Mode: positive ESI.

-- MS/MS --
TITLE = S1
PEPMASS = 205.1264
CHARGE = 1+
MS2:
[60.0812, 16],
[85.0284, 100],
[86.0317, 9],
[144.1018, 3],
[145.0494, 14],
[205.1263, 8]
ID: The ion is C9H18NO4+. Likely class: Carboxylic acids and derivatives. What was isolated is the M+1 isotope of that ion. (p = 0.98). It comes off at 0.3 min.

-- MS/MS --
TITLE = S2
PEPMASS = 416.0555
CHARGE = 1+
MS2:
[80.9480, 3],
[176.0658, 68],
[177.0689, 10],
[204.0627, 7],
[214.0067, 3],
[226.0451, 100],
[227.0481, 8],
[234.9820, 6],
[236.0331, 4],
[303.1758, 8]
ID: Formula candidates: C15H15FN3O8S+ (76% of fragment height). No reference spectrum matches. It comes off at 0.4 min.

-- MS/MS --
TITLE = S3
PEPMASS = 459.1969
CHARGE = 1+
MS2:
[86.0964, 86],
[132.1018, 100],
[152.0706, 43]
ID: Formula candidates: C20H31N2O10+ (87% of fragment height). Assuming C20H31N2O10+: fragments: 152.0706 C8H10NO2+, 132.1018 C6H14NO2+, 86.0964 C5H12N+. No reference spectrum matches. It comes off at 0.4 min.

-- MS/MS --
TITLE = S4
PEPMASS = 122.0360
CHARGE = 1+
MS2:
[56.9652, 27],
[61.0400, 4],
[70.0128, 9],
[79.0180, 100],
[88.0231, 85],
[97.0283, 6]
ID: Small ions: 79.0180 C5H3O+. Formula: undetermined. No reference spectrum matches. It comes off at 0.5 min.

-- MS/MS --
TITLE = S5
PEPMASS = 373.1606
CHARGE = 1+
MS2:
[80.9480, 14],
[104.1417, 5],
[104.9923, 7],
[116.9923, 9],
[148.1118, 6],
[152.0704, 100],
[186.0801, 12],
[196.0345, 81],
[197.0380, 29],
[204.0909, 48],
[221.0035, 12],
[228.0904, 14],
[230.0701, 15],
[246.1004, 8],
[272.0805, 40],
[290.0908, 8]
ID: Small ions: 152.0704 C8H10NO2+, 148.1118 C10H14N+. Formula: undetermined. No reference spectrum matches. It comes off at 0.5 min.

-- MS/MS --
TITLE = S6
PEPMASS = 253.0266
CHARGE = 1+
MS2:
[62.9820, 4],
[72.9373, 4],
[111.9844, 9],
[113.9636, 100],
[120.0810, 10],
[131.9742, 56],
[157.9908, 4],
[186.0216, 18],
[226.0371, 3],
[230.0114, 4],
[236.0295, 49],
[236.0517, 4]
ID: Reads as inorganic or metal-containing ion. (p = 0.80). It comes off at 0.5 min.

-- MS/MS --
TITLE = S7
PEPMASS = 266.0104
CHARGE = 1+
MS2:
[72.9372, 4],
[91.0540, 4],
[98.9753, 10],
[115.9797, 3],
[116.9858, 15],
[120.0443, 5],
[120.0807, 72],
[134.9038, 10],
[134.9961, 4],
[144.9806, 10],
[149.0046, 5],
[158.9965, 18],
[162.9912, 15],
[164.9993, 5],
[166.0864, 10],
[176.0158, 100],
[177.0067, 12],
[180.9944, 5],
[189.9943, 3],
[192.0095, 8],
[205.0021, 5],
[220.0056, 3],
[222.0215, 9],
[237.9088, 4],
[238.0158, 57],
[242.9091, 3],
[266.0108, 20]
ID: Mass differences fit CO to 238.0158. Formula: undetermined. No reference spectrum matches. It comes off at 0.5 min.

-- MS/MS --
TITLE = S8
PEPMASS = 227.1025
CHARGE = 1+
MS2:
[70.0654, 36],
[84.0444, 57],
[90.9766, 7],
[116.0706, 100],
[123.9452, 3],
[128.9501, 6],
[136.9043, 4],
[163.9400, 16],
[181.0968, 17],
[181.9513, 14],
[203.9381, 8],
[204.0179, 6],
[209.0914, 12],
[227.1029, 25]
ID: Mass differences fit H2O to 209.0914, CH2O2 to 181.0968. [M+H]+ of C10H14N2O4; a weak lead is PyroGlu-Pro, O=C1CCC(C(=O)N2CCCC2C(=O)O)N1 or something close to it. Likely class: Carboxylic acids and derivatives. (p = 0.56). It comes off at 0.6 min.
Ranked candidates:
- PyroGlu-Pro, O=C1CCC(C(=O)N2CCCC2C(=O)O)N1 as [M+H]+ 56%
- Glu-Pro, NC(CCC(=O)O)C(=O)N1CCCC1C(=O)O as [M+H-H2O]+ 6%
- not listed 38%

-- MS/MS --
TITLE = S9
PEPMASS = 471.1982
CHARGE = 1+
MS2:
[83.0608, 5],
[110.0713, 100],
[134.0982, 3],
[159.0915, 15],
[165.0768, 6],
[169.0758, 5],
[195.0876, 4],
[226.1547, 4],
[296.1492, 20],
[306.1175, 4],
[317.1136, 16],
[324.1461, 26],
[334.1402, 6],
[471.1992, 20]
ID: [M+H]+ of C22H26N6O6; probably NC(Cc1cnc[nH]1)C(=O)NC(Cc1c[nH]c2ccccc12)C(=O)NC(CCC(=O)O)C(=O)O or a near isomer. Likely class: Polypeptides. (p = 0.77). It comes off at 0.7 min.
Ranked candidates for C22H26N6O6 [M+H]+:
- NC(Cc1cnc[nH]1)C(=O)NC(Cc1c[nH]c2ccccc12)C(=O)NC(CCC(=O)O)C(=O)O 77%
- not listed 23%

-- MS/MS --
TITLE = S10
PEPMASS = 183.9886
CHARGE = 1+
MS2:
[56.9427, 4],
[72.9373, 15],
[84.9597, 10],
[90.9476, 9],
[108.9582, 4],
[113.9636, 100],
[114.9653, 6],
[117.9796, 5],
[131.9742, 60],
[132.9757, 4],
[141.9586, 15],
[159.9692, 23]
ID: Reads as inorganic or metal-containing ion. (p = 0.80). It comes off at 0.7 min.

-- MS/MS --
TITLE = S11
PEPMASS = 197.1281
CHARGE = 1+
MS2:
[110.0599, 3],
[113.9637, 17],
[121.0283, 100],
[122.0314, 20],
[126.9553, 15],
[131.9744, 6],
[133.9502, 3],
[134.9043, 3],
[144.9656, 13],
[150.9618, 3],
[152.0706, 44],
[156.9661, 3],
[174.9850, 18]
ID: Mass differences fit C2H7N to 152.0706. Best ion formula, uncertain: C10H17N2O2+. This scan alone may not settle the call. Some main peaks are unassigned, so the spectrum may be mixed. It comes off at 0.7 min.

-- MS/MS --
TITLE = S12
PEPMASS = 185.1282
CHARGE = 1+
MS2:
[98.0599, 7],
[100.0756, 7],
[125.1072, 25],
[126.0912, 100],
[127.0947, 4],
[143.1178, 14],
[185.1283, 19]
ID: Mass differences fit C2H2O to 143.1178, C2H4O2 to 125.1072. Fragments: 126.0912 C7H12NO+, 125.1072 C7H13N2+. Likely formula C9H16N2O2 ([M+H]+, ion C9H17N2O2+). (p = 0.88). It comes off at 0.7 min.
Ranked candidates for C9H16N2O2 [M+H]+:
- N-[3-(2-oxopyrrolidin-1-yl)propyl]acetamide, CC(=O)NCCCN1CCCC1=O 44%
- not listed 56%

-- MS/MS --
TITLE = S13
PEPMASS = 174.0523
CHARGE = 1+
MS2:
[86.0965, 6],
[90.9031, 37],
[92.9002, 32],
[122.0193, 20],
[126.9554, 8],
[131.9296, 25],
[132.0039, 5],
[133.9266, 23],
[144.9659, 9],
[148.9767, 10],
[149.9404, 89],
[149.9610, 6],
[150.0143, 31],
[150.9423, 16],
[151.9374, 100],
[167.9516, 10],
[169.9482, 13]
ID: Best ion formula, uncertain: C8H9NNaO2+. This ion alone may not settle the call. Some main peaks are unassigned, so the spectrum may be mixed. It comes off at 0.7 min.

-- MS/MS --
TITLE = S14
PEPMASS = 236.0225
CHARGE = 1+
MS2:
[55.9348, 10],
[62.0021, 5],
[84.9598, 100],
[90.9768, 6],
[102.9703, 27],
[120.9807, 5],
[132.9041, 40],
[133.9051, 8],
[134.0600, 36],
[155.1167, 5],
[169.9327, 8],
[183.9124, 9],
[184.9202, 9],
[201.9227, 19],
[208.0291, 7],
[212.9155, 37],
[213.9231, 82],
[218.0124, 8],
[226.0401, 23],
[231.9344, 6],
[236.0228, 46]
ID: Reads as inorganic or metal-containing ion. (p = 0.80). It comes off at 0.7 min.

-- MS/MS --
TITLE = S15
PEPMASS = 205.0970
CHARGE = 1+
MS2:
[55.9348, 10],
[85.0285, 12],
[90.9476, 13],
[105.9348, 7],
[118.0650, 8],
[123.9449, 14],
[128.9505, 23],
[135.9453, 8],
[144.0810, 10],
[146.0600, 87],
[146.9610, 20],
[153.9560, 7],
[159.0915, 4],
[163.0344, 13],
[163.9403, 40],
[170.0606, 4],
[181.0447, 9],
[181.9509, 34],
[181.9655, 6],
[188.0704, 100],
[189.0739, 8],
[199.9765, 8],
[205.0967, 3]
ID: Mass differences fit NH3 to 188.0704. Likely Tryptophan, NC(Cc1c[nH]c2ccccc12)C(=O)O (C11H12N2O2, [M+H]+). Likely class: Indoles and derivatives. This scan alone may not settle the call. (p = 0.79). It comes off at 0.8 min.
Ranked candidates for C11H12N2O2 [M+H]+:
- Tryptophan, NC(Cc1c[nH]c2ccccc12)C(=O)O 79%
- not listed 21%

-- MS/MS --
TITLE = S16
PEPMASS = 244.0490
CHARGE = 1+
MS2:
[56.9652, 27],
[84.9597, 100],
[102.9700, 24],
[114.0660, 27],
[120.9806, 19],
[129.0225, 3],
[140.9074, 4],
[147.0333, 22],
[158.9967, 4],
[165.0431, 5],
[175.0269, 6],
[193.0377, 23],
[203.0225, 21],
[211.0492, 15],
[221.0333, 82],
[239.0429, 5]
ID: Likely calcium adduct ion: CaC8H14NO5+. (p = 0.68). It comes off at 0.8 min.

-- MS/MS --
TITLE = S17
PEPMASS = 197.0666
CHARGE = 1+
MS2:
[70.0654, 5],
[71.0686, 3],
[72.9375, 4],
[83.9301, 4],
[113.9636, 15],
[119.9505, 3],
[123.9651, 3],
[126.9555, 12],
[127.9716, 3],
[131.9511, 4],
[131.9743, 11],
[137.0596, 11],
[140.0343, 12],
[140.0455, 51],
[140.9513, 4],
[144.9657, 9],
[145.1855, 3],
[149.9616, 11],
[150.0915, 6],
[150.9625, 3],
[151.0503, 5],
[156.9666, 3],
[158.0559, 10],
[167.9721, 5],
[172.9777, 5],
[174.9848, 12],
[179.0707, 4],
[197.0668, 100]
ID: Main product ions: 158.0559 C5H8N3O3+, 140.0455 C5H6N3O2+, 140.0343 C6H6NO3+. Likely formula C7H8N4O3 ([M+H]+, ion C7H9N4O3+). It comes off at 0.8 min.

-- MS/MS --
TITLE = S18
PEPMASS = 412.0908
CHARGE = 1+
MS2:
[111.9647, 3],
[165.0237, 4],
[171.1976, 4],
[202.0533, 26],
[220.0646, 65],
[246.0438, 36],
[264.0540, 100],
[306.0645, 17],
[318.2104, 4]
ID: Formula candidates: C14H22NO11S+ (82% of fragment height). Assuming C14H22NO11S+: peaks explained: 264.0540 C9H14NO6S+, 246.0438 C9H12NO5S+, 220.0646 C8H14NO4S+. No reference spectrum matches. It comes off at 0.9 min.

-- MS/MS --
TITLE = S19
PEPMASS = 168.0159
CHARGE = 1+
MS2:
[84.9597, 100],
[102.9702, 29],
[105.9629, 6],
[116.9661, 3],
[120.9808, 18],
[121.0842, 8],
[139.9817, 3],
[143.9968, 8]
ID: Reads as inorganic or metal-containing ion. (p = 0.80). It comes off at 0.9 min.

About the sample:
Organism: Homo sapiens
Instrument: Q Exactive
Preparation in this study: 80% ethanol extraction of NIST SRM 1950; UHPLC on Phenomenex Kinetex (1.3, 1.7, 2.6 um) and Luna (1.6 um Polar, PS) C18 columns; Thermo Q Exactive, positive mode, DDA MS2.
Method: Kinetex 1.7 um C18
Extract: 80% ethanol
Dose: dilution factor 1
Material: serum (NIST SRM 1950)
Project: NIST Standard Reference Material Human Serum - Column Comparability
